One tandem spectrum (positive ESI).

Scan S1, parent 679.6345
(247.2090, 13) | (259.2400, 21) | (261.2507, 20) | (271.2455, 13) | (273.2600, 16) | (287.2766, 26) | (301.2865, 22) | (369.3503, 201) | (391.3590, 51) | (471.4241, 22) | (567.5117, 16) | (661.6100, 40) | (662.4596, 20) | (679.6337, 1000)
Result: Ranked ion formulas (unconfirmed): C42H83N2O4+, score 0.26. RT 11.2 min.

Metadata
Species: Homo sapiens
Genotype: vector control
Dose: 200 µM oleate for 24 h
Treatment: BSA-oleate
Material: HuH-7_Lok liver cell line cells
Strain: HuH-7_Lok
Medium: delipidated serum DMEM
Project: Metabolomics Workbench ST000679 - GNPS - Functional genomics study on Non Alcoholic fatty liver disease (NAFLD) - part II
Keywords: Metabolomics Workbench, ST000679, MS analysis
